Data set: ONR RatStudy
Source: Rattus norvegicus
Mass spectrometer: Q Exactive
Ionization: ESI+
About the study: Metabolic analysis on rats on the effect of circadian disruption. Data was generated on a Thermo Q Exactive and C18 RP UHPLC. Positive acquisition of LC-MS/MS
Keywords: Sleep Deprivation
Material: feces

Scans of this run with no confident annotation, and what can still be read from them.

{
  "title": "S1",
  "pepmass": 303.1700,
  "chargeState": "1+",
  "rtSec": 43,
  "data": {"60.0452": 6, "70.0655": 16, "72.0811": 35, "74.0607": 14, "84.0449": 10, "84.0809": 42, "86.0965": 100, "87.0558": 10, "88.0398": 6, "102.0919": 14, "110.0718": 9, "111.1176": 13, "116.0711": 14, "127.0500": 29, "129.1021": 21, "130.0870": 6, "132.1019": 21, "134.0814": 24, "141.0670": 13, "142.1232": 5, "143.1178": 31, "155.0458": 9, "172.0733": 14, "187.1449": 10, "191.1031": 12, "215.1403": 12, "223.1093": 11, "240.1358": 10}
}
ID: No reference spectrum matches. Candidate ion formulas, none certain: C17H23N2O3+ (score 0.64, explains 92%). If right, neutral C17H22N2O3, [M+H]+. If C17H23N2O3+: peaks explained: 223.1093 C11H15N2O3+, 215.1403 C10H19N2O3+, 187.1449 C9H19N2O2+, 155.0458 C6H7N2O3+, 143.1178 C7H15N2O+, 142.1232 C8H16NO+, 141.0670 C6H9N2O2+, 134.0814 C5H12NO3+, 132.1019 C6H14NO2+, 130.0870 C6H12NO2+, 129.1021 C6H13N2O+, 127.0500 C5H7N2O2+, 116.0711 C5H10NO2+, 111.1176 C8H15+, 102.0919 C5H12NO+, 88.0398 C3H6NO2+, 87.0558 C3H7N2O+, 86.0965 C5H12N+, 84.0809 C5H10N+, 84.0449 C4H6NO+, 74.0607 C3H8NO+, 72.0811 C4H10N+, 70.0655 C4H8N+, 60.0452 C2H6NO+.

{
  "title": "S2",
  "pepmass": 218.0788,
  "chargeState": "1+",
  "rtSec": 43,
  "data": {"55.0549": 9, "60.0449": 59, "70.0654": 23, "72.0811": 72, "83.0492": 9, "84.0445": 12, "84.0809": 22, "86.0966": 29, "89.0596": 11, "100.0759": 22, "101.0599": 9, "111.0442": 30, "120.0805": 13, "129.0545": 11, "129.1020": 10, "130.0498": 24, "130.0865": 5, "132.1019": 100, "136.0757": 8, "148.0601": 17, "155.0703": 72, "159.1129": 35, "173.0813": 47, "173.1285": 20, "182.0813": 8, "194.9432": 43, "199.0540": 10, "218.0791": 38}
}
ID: Ion formula probably C10H13NNaO3+. This ion alone may not settle the call. (p = 0.65).
Peak assignments: 55.0549: C4H7+; 60.0449: C2H6NO+; 70.0654: C4H8N+; 72.0811: C4H10N+; 83.0492: C5H7O+; 84.0445: C4H6NO+; 84.0809: C5H10N+; 89.0596: C4H9O2+; 100.0759: C5H10NO+; 101.0599: C5H9O2+; 111.0442: C6H7O2+; 120.0805: C8H10N+ loss of C2H3NaO3; 129.0545: C6H9O3+ loss of C4H4NNa; 130.0498: C5H8NO3+ loss of C5H5Na; 130.0865: C6H12NO2+ loss of C4HNaO; 136.0757: C8H10NO+ loss of C2H3NaO2; 155.0703: C8H11O3+ loss of C2H2NNa; 173.0813: C9H12NNaO+•; 182.0813: C9H12NO3+ loss of CHNa; 218.0791: C10H13NNaO3+ precursor

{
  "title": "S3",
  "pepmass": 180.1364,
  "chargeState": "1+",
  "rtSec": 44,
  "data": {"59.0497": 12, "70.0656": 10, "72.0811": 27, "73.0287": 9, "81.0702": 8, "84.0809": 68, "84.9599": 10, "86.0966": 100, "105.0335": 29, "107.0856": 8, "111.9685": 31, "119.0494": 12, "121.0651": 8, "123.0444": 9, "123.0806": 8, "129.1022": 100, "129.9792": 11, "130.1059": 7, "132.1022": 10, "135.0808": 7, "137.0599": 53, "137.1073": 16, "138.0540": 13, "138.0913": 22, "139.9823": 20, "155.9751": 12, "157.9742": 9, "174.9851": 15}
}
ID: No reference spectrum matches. No confident formula. Low-mass fragments fit 137.1073 C8H13N2+, 132.1022 C6H14NO2+, 107.0856 C8H11+, 86.0966 C5H12N+, 84.0809 C5H10N+, 72.0811 C4H10N+, 70.0656 C4H8N+, 59.0497 C3H7O+. Commonly read as 86.0966 (leucine or isoleucine immonium), 84.0809 (lysine or pipecolate immonium), though other structures fit.

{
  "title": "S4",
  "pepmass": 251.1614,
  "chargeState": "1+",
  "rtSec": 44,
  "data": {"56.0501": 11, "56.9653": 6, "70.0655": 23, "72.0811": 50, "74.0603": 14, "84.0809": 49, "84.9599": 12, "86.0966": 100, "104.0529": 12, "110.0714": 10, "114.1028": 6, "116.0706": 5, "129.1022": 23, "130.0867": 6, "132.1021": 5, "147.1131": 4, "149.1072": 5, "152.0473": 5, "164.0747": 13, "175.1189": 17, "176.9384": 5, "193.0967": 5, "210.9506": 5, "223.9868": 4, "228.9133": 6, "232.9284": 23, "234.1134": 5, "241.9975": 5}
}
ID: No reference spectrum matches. Candidate ion formulas, none certain: C11H27N2S2+ (score 0.16, explains 47%). Low-mass fragments fit 130.0867 C6H12NO2+, 86.0966 C5H12N+, 84.0809 C5H10N+, 74.0603 C3H8NO+, 72.0811 C4H10N+, 70.0655 C4H8N+, 56.0501 C3H6N+. Commonly read as 86.0966 (leucine or isoleucine immonium), 84.0809 (lysine or pipecolate immonium), 70.0655 (proline immonium), though other structures fit.

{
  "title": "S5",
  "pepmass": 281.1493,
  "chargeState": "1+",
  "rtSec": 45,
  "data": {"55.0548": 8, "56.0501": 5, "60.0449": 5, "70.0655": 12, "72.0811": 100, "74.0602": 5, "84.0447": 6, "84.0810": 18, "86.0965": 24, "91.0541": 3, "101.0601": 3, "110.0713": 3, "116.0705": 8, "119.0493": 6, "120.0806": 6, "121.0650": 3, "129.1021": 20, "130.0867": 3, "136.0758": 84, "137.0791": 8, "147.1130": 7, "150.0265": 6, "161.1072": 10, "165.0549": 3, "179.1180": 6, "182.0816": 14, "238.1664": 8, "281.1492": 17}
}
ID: [M+H]+ of C14H20N2O4; probably Val-Tyr, CC(C)C(N)C(=O)NC(Cc1ccc(O)cc1)C(=O)O or a near isomer. Likely class: Carboxylic acids and derivatives. (p = 0.70).
Candidates for C14H20N2O4 [M+H]+, with the chance of each: Val-Tyr, CC(C)C(N)C(=O)NC(Cc1ccc(O)cc1)C(=O)O: 70%; other: 30%
Peak assignments: 55.0548: C4H7+; 56.0501: C3H6N+; 60.0449: C2H6NO+; 70.0655: C4H8N+; 72.0811: C4H10N+; 74.0602: C3H8NO+; 84.0447: C4H6NO+; 84.0810: C5H10N+; 86.0965: C5H12N+; 116.0705: C5H10NO2+; 119.0493: C8H7O+; 120.0806: C8H10N+; 129.1021: C6H13N2O+; 136.0758: C8H10NO+; 147.1130: C6H15N2O2+; 161.1072: C10H13N2+; 179.1180: C10H15N2O+; 182.0816: C9H12NO3+ loss of C5H9NO; 281.1492: C14H21N2O4+ precursor

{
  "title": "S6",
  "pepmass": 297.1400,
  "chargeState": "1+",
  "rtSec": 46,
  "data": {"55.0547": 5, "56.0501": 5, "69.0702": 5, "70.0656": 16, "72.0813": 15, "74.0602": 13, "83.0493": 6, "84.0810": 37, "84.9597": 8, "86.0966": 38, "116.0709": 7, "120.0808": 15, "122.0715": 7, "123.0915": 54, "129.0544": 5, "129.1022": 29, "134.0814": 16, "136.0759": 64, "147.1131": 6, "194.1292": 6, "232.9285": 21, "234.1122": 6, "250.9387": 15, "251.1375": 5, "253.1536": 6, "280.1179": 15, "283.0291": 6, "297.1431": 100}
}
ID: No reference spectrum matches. No confident formula. Low-mass fragments fit 134.0814 C5H12NO3+, 123.0915 C7H11N2+, 120.0808 C8H10N+, 116.0709 C5H10NO2+, 86.0966 C5H12N+, 84.0810 C5H10N+, 74.0602 C3H8NO+, 72.0813 C4H10N+, 70.0656 C4H8N+, 69.0702 C5H9+, 56.0501 C3H6N+, 55.0547 C4H7+. Commonly read as 120.0808 (phenylalanine immonium), 86.0966 (leucine or isoleucine immonium), 84.0810 (lysine or pipecolate immonium), though other structures fit.

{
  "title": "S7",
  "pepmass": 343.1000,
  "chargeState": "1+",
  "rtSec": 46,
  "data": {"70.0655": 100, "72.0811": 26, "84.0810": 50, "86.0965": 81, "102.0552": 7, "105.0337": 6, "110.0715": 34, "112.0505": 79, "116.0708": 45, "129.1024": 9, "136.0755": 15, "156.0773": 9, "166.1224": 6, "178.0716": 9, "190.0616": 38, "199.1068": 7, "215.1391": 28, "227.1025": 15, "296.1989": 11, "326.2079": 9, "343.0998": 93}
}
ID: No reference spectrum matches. Candidate ion formulas, none certain: C11H15N6O7+ (score 0.13, explains 88%). Low-mass fragments fit 116.0708 C5H10NO2+, 112.0505 C4H6N3O+, 102.0552 C4H8NO2+, 86.0965 C5H12N+, 84.0810 C5H10N+, 72.0811 C4H10N+, 70.0655 C4H8N+. Commonly read as 86.0965 (leucine or isoleucine immonium), 84.0810 (lysine or pipecolate immonium), 70.0655 (proline immonium), though other structures fit.

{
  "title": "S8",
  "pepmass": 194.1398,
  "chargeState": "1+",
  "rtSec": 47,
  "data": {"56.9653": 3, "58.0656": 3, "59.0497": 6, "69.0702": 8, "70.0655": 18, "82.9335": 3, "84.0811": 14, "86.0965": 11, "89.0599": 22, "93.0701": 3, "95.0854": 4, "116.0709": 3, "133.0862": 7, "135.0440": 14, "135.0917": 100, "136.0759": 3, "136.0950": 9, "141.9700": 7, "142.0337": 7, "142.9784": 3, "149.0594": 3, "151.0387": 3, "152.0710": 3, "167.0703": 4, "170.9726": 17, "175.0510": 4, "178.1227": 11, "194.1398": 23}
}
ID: Ion formula probably C9H16N5+. (p = 0.70).
Peak assignments: 69.0702: C5H9+; 70.0655: C4H8N+; 84.0811: C5H10N+; 86.0965: C5H12N+; 135.0917: C8H11N2+ loss of CH5N3; 194.1398: C9H16N5+ precursor

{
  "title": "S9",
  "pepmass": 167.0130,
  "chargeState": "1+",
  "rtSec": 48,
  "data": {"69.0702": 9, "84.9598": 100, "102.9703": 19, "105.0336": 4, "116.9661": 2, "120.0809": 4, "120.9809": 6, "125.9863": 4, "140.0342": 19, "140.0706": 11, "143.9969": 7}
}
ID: Likely calcium adduct ion: CaC5H7N2O2+. (p = 0.86)

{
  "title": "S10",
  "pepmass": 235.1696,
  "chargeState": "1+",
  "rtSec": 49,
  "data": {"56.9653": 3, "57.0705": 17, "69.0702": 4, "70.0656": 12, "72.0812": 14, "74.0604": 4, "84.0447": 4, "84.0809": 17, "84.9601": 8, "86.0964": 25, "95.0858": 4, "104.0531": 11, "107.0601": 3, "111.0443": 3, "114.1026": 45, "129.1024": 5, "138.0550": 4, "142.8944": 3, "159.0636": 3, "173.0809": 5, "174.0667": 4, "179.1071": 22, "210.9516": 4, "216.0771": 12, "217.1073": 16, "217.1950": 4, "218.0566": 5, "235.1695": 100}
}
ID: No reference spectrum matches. No confident formula. Mass differences fit C4H8 to 179.1071. Low-mass fragments fit 114.1026 C5H12N3+, 111.0443 C6H7O2+, 95.0858 C7H11+, 86.0964 C5H12N+, 84.0809 C5H10N+, 72.0812 C4H10N+, 70.0656 C4H8N+, 69.0702 C5H9+, 57.0705 C4H9+. Commonly read as 86.0964 (leucine or isoleucine immonium), 84.0809 (lysine or pipecolate immonium), 70.0656 (proline immonium), though other structures fit.

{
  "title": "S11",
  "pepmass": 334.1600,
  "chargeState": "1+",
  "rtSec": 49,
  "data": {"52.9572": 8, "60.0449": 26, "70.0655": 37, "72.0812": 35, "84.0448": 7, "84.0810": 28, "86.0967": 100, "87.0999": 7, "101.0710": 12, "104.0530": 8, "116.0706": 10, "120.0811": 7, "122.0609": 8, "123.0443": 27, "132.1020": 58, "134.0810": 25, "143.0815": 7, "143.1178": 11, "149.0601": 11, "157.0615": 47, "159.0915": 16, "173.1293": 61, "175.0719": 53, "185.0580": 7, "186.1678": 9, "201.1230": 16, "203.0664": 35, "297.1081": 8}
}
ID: Tentatively Ser-Asp-Ile, CCC(C)C(NC(=O)C(CC(=O)O)NC(=O)C(N)CO)C(=O)O or a related isomer (C13H23N3O7, [M+H]+). (p = 0.50).
Candidates for C13H23N3O7 [M+H]+, with the chance of each: Ser-Asp-Ile, CCC(C)C(NC(=O)C(CC(=O)O)NC(=O)C(N)CO)C(=O)O: 10%; other: 90%
Peak assignments: 60.0449: C2H6NO+; 70.0655: C4H8N+; 72.0812: C4H10N+; 84.0448: C4H6NO+; 84.0810: C5H10N+; 86.0967: C5H12N+; 101.0710: C4H9N2O+; 116.0706: C5H10NO2+; 120.0811: C8H10N+; 122.0609: C7H8NO+; 123.0443: C7H7O2+; 132.1020: C6H14NO2+; 134.0810: C5H12NO3+; 143.0815: C6H11N2O2+; 143.1178: C7H15N2O+; 149.0601: C9H9O2+; 157.0615: C6H9N2O3+; 159.0915: C10H11N2+; 173.1293: C8H17N2O2+; 175.0719: C6H11N2O4+; 201.1230: C9H17N2O3+; 203.0664: C7H11N2O5+

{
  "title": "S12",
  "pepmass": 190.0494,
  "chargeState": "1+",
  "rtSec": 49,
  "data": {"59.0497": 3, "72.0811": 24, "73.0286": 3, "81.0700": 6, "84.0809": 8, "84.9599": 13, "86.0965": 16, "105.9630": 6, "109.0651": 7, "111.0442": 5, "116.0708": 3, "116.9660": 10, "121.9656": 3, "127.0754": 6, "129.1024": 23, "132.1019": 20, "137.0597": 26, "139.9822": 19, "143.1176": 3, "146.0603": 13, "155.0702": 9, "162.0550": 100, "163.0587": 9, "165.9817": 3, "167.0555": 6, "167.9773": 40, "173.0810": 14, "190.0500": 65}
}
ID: Tentatively Kynurenic acid, O=C(O)c1cc(=O)c2ccccc2[nH]1 (C10H7NO3, [M+H]+). Much of the strong signal is not assigned to this ion.

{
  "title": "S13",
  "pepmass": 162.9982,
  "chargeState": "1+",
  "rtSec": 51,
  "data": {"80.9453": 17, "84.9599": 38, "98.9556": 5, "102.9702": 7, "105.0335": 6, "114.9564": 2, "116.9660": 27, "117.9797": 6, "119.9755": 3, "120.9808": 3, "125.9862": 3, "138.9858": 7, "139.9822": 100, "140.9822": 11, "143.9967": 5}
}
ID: Likely inorganic or metal-containing ion. A better scan would help confirm this. (p = 0.78)

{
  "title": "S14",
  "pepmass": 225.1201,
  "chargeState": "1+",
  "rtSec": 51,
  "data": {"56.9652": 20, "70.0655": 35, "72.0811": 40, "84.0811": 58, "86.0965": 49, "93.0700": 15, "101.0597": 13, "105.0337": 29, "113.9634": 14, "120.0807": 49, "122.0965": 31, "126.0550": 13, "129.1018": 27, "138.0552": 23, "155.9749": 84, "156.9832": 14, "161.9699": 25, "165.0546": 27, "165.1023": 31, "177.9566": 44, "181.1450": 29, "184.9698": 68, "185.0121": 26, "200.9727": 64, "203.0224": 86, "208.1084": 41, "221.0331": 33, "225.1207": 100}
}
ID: Ion formula probably C9H18N2NaO3+. This ion alone may not settle the call.

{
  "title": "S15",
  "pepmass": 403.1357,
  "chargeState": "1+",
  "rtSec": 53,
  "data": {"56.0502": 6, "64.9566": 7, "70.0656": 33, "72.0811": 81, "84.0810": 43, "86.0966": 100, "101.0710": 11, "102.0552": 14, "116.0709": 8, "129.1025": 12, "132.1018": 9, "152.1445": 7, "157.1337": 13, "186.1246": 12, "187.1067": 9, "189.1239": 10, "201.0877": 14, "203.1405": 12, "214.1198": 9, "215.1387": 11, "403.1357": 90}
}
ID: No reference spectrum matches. Candidate ion formulas, none certain: C16H23N2O10+ (score 0.30, explains 86%). Low-mass fragments fit 129.1025 C6H13N2O+, 116.0709 C5H10NO2+, 102.0552 C4H8NO2+, 101.0710 C4H9N2O+, 86.0966 C5H12N+, 84.0810 C5H10N+, 72.0811 C4H10N+, 70.0656 C4H8N+, 56.0502 C3H6N+. Commonly read as 86.0966 (leucine or isoleucine immonium), 84.0810 (lysine or pipecolate immonium), 70.0656 (proline immonium), though other structures fit.

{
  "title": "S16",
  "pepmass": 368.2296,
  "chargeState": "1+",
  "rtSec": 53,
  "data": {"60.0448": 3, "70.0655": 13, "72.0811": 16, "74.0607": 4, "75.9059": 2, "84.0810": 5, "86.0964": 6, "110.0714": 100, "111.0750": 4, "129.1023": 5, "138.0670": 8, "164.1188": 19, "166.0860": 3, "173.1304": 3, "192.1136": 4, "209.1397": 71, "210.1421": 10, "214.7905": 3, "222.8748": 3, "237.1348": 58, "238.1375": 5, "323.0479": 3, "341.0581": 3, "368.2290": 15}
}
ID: Ion C17H30N5O4+, likely [M+H]+ of C17H29N5O4; structure open. (p = 0.98).
Candidates for C17H29N5O4 [M+H]+, with the chance of each: CCC(C)C(NC(=O)C(NC(=O)C(N)Cc1cnc[nH]1)C(C)C)C(=O)O: 17%; CC(C)CC(NC(=O)C(NC(=O)C(N)Cc1cnc[nH]1)C(C)C)C(=O)O: 6%; other: 77%
Peak assignments: 70.0655: C4H8N+; 72.0811: C4H10N+; 84.0810: C5H10N+; 86.0964: C5H12N+; 110.0714: C5H8N3+; 129.1023: C6H13N2O+; 138.0670: C6H8N3O+; 164.1188: C9H14N3+; 192.1136: C10H14N3O+; 209.1397: C10H17N4O+; 237.1348: C11H17N4O2+; 368.2290: C17H30N5O4+ precursor

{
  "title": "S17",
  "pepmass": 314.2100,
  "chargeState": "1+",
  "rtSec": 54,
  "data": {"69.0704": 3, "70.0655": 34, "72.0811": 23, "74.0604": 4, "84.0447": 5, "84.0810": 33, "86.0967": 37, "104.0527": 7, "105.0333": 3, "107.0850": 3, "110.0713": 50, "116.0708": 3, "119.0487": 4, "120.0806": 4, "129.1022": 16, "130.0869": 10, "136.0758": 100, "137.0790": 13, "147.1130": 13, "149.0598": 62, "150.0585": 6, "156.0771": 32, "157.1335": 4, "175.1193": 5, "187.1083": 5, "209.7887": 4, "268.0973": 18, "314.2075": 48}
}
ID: Ion formula probably C15H28N3O4+. (p = 0.61).
Peak assignments: 70.0655: C4H8N+; 72.0811: C4H10N+; 74.0604: C3H8NO+; 84.0447: C4H6NO+; 84.0810: C5H10N+; 86.0967: C5H12N+; 110.0713: C5H8N3+; 119.0487: C8H7O+; 120.0806: C8H10N+; 129.1022: C6H13N2O+; 130.0869: C6H12NO2+; 136.0758: C8H10NO+; 147.1130: C6H15N2O2+; 149.0598: C9H9O2+; 156.0771: C6H10N3O2+; 187.1083: C8H15N2O3+; 314.2075: C15H28N3O4+ precursor

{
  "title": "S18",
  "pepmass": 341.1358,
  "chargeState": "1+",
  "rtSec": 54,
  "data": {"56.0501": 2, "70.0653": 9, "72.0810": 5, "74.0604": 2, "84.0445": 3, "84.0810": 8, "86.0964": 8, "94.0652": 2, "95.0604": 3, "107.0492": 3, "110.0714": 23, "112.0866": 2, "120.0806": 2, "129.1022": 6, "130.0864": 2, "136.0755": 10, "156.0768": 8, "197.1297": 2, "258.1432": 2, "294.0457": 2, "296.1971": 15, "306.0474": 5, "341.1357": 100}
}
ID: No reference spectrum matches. No confident formula. Low-mass fragments fit 156.0768 C6H10N3O2+, 120.0806 C8H10N+, 112.0866 C5H10N3+, 95.0604 C5H7N2+, 94.0652 C6H8N+, 86.0964 C5H12N+, 84.0810 C5H10N+, 84.0445 C4H6NO+, 74.0604 C3H8NO+, 72.0810 C4H10N+, 70.0653 C4H8N+, 56.0501 C3H6N+. Commonly read as 86.0964 (leucine or isoleucine immonium), 84.0810 (lysine or pipecolate immonium), 70.0653 (proline immonium), though other structures fit.

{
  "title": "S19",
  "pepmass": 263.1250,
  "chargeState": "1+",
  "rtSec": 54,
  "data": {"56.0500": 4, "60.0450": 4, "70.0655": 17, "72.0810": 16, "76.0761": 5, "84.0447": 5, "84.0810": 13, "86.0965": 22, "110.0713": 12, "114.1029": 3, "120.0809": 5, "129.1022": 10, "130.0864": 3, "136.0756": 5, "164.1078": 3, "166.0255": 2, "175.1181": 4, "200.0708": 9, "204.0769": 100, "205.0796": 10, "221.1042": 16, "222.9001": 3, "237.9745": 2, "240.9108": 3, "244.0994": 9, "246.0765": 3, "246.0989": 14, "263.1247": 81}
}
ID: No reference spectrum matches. Candidate ion formulas, none certain: C11H15N6O2+ (score 0.68, explains 83%). If C11H15N6O2+: fragments: 246.0989 C11H12N5O2+, 221.1042 C10H13N4O2+, 204.0769 C10H10N3O2+, 136.0756 C8H10NO+, 120.0809 C8H10N+, 110.0713 C5H8N3+, 86.0965 C5H12N+, 84.0810 C5H10N+, 84.0447 C4H6NO+, 76.0761 C3H10NO+, 72.0810 C4H10N+, 70.0655 C4H8N+, 60.0450 C2H6NO+. Mass differences fit NH3 to 246.0989.
